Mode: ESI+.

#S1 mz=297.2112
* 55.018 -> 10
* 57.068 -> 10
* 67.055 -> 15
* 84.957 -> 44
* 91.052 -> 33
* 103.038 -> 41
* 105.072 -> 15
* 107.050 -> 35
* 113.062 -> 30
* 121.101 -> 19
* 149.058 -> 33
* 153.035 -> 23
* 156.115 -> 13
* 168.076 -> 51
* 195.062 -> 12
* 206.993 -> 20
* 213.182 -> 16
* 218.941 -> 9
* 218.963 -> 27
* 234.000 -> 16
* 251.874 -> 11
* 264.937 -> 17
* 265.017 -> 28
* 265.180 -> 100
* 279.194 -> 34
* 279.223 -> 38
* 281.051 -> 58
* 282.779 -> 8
Unassigned. Retention time: 15.2 min.

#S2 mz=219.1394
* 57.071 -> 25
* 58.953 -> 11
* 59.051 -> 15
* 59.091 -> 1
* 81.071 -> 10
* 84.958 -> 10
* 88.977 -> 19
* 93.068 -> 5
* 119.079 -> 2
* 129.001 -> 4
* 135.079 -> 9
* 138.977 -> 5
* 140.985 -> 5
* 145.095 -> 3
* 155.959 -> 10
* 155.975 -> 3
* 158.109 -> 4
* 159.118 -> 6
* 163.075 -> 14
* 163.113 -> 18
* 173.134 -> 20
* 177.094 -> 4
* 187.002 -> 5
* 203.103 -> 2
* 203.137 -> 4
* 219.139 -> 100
Ion formula probably C14H19O2+. Retention time: 15.3 min.
Fragment ions: 57.071: C4H9+ | 59.051: C3H7O+ | 81.071: C6H9+ | 93.068: C7H9+ | 135.079: C9H11O+ (C5H8O lost) | 159.118: C12H15+ (C2H4O2 lost) | 163.075: C10H11O2+ (C4H8 lost) | 163.113: C11H15O+ (C3H4O lost) | 173.134: C13H17+ (CH2O2 lost) | 219.139: precursor

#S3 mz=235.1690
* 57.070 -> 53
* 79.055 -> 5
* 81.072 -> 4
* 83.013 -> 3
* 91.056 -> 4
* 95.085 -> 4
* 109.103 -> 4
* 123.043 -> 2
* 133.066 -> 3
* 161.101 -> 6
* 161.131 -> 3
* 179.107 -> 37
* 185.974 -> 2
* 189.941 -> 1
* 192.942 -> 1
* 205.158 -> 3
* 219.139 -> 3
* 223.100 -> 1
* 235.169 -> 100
[M+H]+ of C15H22O2, probably 3,5-Ditert-butyl-4-hydroxybenzaldehyde, CC(C)(C)c1cc(C=O)cc(C(C)(C)C)c1O. Retention time: 15.3 min.
Chance of each structure for C15H22O2 [M+H]+: 3,5-Ditert-butyl-4-hydroxybenzaldehyde, CC(C)(C)c1cc(C=O)cc(C(C)(C)C)c1O, p=0.84 | 3,5-Di-tert-butylsalicylaldehyde, CC(C)(C)c1cc(C=O)c(O)c(C(C)(C)C)c1, p=0.06 | something else, p=0.10
Fragment ions: 57.070: C4H9+ (*C(C)(C)C) | 79.055: C6H7+ | 83.013: C4H3O2+ | 95.085: C7H11+ | 133.066: C9H9O+ | 161.131: C12H17+ (C3H6O2 lost) | 179.107: C11H15O2+ (*c1cc(C=O)cc(C(C)(C)C)c1O) | 205.158: C14H21O+ (CH2O lost) | 219.139: C14H19O2+ (CH4 lost) | 235.169: precursor

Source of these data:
Instrument: 6545 Q-TOF LC/MS
Run type: blank
Project: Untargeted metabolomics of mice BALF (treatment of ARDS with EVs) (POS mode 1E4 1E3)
